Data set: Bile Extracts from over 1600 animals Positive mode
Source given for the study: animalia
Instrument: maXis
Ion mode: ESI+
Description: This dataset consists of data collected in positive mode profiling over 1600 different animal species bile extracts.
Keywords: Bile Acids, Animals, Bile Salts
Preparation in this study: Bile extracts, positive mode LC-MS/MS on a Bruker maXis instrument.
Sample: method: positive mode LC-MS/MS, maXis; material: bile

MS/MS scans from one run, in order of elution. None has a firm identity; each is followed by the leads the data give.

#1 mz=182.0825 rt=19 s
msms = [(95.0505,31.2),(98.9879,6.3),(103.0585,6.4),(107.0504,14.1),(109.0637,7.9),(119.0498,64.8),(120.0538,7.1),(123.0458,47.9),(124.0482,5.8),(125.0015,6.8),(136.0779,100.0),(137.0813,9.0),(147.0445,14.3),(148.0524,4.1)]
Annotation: Mass differences fit CH2O2 to 136.0779, C2H5NO2 to 107.0504. Formula: undetermined. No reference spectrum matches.

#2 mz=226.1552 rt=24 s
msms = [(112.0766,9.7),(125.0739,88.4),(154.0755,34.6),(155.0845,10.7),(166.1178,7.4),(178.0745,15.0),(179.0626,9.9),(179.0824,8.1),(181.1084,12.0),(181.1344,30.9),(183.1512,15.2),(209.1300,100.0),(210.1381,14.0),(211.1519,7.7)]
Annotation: The ion is C11H20N3O2+. A better scan would help confirm this. Some main peaks are unassigned, so the spectrum may be mixed.

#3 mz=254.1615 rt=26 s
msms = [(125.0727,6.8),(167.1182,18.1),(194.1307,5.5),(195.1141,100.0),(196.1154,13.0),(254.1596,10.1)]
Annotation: Tentatively Verpacamide A, NC(N)=NCCCC1NC(=O)C2CCCN2C1=O or a related isomer (C11H19N5O2, [M+H]+). Class: Carboxylic acids and derivatives.
Assigned peaks: 254.1596 = C11H20N5O2+ precursor | 195.1141 = C10H15N2O2+ (CH5N3 lost) | 167.1182 = C9H15N2O+ (C2H5N3O lost)
Possible structures for C11H19N5O2 [M+H]+ (probability): Verpacamide A, NC(N)=NCCCC1NC(=O)C2CCCN2C1=O 0.58 | not listed 0.42

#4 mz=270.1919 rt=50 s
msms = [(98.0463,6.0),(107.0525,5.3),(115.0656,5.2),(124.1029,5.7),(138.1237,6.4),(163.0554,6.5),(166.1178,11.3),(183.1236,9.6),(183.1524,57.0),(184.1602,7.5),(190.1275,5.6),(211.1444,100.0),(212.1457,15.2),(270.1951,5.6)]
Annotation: Ion C12H24N5O2+, likely [M+H]+ of C12H23N5O2; structure open.
Assigned peaks: 270.1951 = C12H24N5O2+ precursor | 211.1444 = C11H19N2O2+ (CH5N3 lost) | 183.1236 = C8H15N4O+ (C4H9NO lost)
Possible structures for C12H23N5O2 [M+H]+ (probability): cyclo(L-Leu-Arg), CC(C)CC1NC(=O)C(CCCNC(=N)N)NC1=O 0.39 | CCC(C)C1NC(=O)C(CCCNC(=N)N)NC1=O (in silico) 0.06 | not listed 0.55

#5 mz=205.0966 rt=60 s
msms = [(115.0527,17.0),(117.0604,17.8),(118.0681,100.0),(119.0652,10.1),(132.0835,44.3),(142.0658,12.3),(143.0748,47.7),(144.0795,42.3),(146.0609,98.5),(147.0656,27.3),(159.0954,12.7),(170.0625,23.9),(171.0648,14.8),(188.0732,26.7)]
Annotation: The ion is C11H13N2O2+. A better scan would help confirm this. Some main peaks are unassigned, so the spectrum may be mixed.

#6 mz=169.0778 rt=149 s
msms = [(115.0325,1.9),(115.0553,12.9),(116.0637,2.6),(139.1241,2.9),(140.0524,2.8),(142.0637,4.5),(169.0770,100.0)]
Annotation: Low-mass fragments fit 115.0553 C9H7+. Formula: undetermined. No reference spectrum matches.

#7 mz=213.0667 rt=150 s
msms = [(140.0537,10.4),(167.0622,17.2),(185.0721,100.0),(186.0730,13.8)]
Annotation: Ion formula probably C12H9N2O2+. A better scan would help confirm this.
Assigned peaks: 185.0721 = C11H9N2O+ (CO lost)
Possible structures for C12H8N2O2 [M+H]+ (probability): 9H-beta-carboline-3-carboxylic acid, O=C(O)c1cc2c3ccccc3nc-2c[nH]1 0.09 | 9H-pyrido[3,4-b]indole-3-carboxylic acid, O=C(O)c1cc2c(cn1)[nH]c1ccccc12 0.03 | not listed 0.88

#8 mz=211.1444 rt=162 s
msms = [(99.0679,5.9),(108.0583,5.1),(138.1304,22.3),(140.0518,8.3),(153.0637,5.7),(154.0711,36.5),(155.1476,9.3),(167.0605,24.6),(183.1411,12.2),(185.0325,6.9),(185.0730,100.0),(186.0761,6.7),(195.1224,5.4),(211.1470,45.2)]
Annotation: The ion is C11H19N2O2+. A better scan would help confirm this. Some main peaks are unassigned, so the spectrum may be mixed.

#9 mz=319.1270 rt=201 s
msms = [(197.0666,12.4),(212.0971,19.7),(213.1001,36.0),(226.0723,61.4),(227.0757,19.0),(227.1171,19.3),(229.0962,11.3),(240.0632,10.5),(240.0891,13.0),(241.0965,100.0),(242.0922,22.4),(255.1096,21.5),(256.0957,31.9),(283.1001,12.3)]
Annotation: Ion formula probably C16H19N2O5+. Another ion of the same compound would help confirm this.
Assigned peaks: 256.0957 = C15H14NO3+ (CH5NO2 lost) | 255.1096 = C12H17NO5+• | 242.0922 = C15H14O3+• | 241.0965 = C14H13N2O2+ (C2H6O3 lost) | 240.0891 = C14H12N2O2+• | 229.0962 = C13H13N2O2+ (C3H6O3 lost) | 227.1171 = C14H15N2O+ (C2H4O4 lost) | 226.0723 = C10H12NO5+ (C6H7N lost) | 213.1001 = C10H15NO4+• | 197.0666 = C9H11NO4+•

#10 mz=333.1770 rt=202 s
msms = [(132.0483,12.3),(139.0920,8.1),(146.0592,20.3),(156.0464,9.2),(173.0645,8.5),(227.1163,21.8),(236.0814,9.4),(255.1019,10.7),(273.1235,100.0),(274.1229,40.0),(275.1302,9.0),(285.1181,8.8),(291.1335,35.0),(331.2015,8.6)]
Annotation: Ion formula probably C16H26N2NaO4+.

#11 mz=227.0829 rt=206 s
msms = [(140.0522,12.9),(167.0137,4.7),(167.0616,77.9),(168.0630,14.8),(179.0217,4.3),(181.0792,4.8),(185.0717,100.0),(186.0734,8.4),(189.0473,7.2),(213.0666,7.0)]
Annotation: Ion formula probably C13H11N2O2+. A better scan would help confirm this.

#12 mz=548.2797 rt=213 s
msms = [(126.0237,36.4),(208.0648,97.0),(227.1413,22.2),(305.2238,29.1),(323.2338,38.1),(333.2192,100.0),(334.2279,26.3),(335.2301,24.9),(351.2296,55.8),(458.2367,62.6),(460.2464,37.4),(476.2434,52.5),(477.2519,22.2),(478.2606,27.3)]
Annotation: Formula candidates: C26H47NO7PS+, score 0.11. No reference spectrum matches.

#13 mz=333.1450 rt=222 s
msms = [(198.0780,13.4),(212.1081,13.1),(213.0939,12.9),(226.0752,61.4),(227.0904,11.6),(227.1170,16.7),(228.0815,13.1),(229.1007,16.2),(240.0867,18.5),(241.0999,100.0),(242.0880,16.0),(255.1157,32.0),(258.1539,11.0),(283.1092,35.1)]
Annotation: Ion formula probably C17H21N2O5+. Another ion of the same compound would help confirm this.
Assigned peaks: 283.1092 = C16H15N2O3+ (CH6O2 lost) | 242.0880 = C10H14N2O5+• | 240.0867 = C11H14NO5+ (C6H7N lost) | 227.1170 = C14H15N2O+ | 227.0904 = C11H15O5+ | 226.0752 = C13H10N2O2+• | 212.1081 = C14H14NO+ | 198.0780 = C12H10N2O+•

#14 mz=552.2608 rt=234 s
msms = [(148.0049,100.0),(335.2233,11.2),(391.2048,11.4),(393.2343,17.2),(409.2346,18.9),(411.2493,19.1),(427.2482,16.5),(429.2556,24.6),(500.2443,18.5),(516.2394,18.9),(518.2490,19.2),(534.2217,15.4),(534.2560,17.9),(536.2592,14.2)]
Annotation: Ion formula probably C26H43NNaO8S+. Class: Steroids and steroid derivatives.
Assigned peaks: 429.2556 = C22H39NO5S+• | 411.2493 = C24H36NaO4+

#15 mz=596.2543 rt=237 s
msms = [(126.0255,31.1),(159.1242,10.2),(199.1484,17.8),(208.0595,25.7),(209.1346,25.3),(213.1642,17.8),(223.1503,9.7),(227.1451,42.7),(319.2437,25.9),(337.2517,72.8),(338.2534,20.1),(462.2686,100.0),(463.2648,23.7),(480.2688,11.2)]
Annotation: Tentatively 3-Sulfocholyltaurine, CC(CCC(=O)NCCS(=O)(=O)O)C1CCC2C3C(O)CC4CC(OS(=O)(=O)O)CCC4(C)C3CC(O)C12C or a related isomer (C26H45NO10S2, [M+H]+). Class: Steroids and steroid derivatives.
Assigned peaks: 480.2688 = C26H40O8+• | 337.2517 = C24H33O+ | 227.1451 = C13H23OS+ | 223.1503 = C14H23S+ | 213.1642 = C16H21+ | 209.1346 = C13H21S+ | 208.0595 = C10H10NO4+ | 199.1484 = C15H19+
Possible structures for C26H45NO10S2 [M+H]+ (probability): 3-Sulfocholyltaurine, CC(CCC(=O)NCCS(=O)(=O)O)C1CCC2C3C(O)CC4CC(OS(=O)(=O)O)CCC4(C)C3CC(O)C12C 0.40 | CC(CCC(=O)NCCS(=O)(=O)O)C1CCC2C3C(OS(=O)(=O)O)CC4CC(O)CCC4(C)C3CC(O)C12C 0.13 | CC(CCC(=O)NCCS(=O)(=O)O)C1CCC2C3C(OS(=O)(=O)O)C(O)C4CC(O)CCC4(C)C3CCC12C 0.06 | not listed 0.41

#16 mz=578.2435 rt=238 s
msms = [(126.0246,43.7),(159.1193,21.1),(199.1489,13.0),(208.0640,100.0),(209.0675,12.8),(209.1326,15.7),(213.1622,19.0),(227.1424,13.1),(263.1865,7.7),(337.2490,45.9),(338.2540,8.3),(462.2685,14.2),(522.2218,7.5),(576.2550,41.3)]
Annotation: Ion C26H44NO9S2+, likely [M+H]+ of C26H43NO9S2; structure open. Class: Steroids and steroid derivatives. A better scan would help confirm this.
Assigned peaks: 522.2218 = C23H40NO8S2+ (C3H4O lost) | 227.1424 = C16H19O+ | 213.1622 = C16H21+ | 209.1326 = C16H17+ | 208.0640 = C7H14NO4S+ | 199.1489 = C15H19+ | 159.1193 = C9H19S+
Possible structures for C26H43NO9S2 [M+H]+ (probability): CC(CCC(=O)NCCS(=O)(=O)O)C1CCC2C3CCC4CC(OS(=O)(=O)O)CCC4(C)C3CC(=O)C12C (in silico) 0.14 | not listed 0.86

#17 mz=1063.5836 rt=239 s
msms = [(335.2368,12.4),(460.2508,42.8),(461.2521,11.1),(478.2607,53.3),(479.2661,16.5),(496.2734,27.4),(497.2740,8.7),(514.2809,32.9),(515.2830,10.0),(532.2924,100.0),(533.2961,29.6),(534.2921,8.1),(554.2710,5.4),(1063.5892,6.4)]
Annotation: The ion is C52H91N2O16S2+. Class: Steroids and steroid derivatives.

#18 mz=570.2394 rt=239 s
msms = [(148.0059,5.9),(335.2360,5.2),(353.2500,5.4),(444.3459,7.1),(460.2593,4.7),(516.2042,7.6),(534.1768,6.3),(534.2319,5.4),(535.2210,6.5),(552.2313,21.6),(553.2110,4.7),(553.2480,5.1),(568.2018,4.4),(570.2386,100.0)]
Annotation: Mass differences fit NH3 to 553.2110, H2O to 552.2313. Formula: undetermined. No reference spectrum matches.

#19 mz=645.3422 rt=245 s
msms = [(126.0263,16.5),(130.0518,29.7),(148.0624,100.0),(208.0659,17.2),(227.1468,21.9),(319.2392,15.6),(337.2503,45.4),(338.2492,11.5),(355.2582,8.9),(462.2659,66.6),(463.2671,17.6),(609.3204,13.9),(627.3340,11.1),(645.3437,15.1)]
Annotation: Ion formula probably C31H53N2O10S+. Class: Steroids and steroid derivatives.
Assigned peaks: 645.3437 = C31H53N2O10S+ precursor | 627.3340 = C31H51N2O9S+ (H2O lost) | 609.3204 = C31H49N2O8S+ (2 H2O lost) | 355.2582 = C19H35N2O4+ | 227.1468 = C13H23OS+ | 208.0659 = C10H12N2OS+• | 148.0624 = C8H8N2O+• | 130.0518 = C8H6N2+•

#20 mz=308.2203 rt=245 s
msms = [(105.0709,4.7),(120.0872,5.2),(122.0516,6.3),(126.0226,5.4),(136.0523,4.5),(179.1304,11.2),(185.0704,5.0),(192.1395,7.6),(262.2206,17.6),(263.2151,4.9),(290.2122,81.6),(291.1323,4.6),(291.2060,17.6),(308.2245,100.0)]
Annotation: Ion C18H30NO3+, likely [M+H]+ of C18H29NO3; structure open.
Assigned peaks: 308.2245 = C18H30NO3+ precursor | 290.2122 = C18H28NO2+ (H2O lost) | 192.1395 = C12H18NO+ | 179.1304 = C11H17NO+• | 105.0709 = C8H9+
Possible structures for C18H29NO3 [M+H]+ (probability): O=C(O)CC1(CN2CC3(CCCCC3)CC2=O)CCCCC1 0.40 | not listed 0.60

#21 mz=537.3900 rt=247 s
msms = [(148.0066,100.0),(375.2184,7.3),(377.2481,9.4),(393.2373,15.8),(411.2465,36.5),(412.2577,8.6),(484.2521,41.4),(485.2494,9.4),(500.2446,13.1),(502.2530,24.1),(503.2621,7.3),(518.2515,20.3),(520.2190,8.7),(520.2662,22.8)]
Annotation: Ion formula probably C30H53N2O6+. A better scan would help confirm this. Some main peaks are unassigned, so the spectrum may be mixed.

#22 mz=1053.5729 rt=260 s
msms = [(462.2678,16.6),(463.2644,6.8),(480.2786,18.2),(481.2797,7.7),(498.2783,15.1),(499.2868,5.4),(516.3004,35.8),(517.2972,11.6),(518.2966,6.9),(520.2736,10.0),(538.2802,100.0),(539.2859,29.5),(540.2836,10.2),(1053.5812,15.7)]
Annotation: The ion is C52H90N2NaO14S2+. Some main peaks are unassigned, so the spectrum may be mixed.

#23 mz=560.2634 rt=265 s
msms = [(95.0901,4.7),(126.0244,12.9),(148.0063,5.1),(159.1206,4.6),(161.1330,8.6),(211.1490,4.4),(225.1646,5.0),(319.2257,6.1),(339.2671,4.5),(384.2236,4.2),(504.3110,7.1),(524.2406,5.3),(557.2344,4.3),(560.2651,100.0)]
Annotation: Mass differences fit 2 H2O to 524.2406. Low-mass fragments fit 161.1330 C12H17+. Formula: undetermined. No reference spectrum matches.

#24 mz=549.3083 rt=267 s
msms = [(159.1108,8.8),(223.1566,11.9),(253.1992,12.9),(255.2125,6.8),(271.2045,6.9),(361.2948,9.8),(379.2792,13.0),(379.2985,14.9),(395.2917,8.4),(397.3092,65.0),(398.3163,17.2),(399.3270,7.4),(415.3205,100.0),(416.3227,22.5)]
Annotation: Ion C27H49O9S+, likely [M+H]+ of C27H48O9S; structure open. Some main peaks are unassigned, so the spectrum may be mixed.

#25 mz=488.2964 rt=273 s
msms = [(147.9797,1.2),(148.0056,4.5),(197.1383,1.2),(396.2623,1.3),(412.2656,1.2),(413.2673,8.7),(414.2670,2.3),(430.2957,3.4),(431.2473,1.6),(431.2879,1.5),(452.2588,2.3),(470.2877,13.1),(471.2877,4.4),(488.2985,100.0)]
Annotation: Ion C26H43NNaO6+, likely [M+Na]+ of C26H43NO6; structure open. Class: Steroids and steroid derivatives.
Assigned peaks: 488.2985 = C26H43NNaO6+ precursor | 470.2877 = C26H41NNaO5+ (H2O lost) | 412.2656 = C20H39NNaO6+ (C6H4 lost)

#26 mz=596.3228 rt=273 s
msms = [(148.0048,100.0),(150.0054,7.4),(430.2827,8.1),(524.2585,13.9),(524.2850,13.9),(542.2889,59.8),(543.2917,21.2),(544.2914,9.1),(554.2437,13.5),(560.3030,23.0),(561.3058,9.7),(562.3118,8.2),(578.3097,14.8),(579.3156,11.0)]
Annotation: Tentatively CC(CCC(O)C(C)C(=O)NCCS(=O)(=O)O)C1CCC2C3C(O)CC4CC(O)CCC4(C)C3CC(O)C12C or a related isomer (C29H51NO8S, [M+Na]+). Class: Steroids and steroid derivatives.
Assigned peaks: 579.3156 = C29H50NNaO7S+• | 578.3097 = C29H49NNaO7S+ (H2O lost) | 148.0048 = C2H7NNaO3S+
Possible structures for C29H51NO8S [M+Na]+ (probability): CC(CCC(O)C(C)C(=O)NCCS(=O)(=O)O)C1CCC2C3C(O)CC4CC(O)CCC4(C)C3CC(O)C12C 0.26 | not listed 0.74

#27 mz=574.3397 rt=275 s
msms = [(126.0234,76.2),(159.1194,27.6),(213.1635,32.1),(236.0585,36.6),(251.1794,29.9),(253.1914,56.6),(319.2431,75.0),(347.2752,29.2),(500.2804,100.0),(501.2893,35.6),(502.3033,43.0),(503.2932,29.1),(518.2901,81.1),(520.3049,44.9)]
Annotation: The ion is C29H52NO8S+. Class: Steroids and steroid derivatives.
Assigned peaks: 503.2932 = C25H45NO7S+• | 501.2893 = C26H45O7S+ (C3H7NO lost) | 319.2431 = C21H35S+ | 251.1794 = C19H23+ | 236.0585 = C8H14NO5S+ | 213.1635 = C16H21+ | 159.1194 = C9H19S+

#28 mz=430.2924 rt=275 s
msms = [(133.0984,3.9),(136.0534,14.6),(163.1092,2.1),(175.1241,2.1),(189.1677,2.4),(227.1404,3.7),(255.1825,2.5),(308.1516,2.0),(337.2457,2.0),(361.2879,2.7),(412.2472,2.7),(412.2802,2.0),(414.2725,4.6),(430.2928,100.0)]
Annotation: Ion formula probably C26H40NO4+. A better scan would help confirm this.

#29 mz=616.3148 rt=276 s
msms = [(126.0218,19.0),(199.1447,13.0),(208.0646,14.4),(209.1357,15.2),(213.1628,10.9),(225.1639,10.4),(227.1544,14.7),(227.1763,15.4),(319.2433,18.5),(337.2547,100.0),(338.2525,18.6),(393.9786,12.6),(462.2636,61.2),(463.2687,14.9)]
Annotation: Ion formula probably C30H50NO10S+. Class: Steroids and steroid derivatives.
Assigned peaks: 225.1639 = C17H21+ | 213.1628 = C16H21+ | 209.1357 = C13H21S+ | 208.0646 = C7H14NO4S+ | 126.0218 = C2H8NO3S+
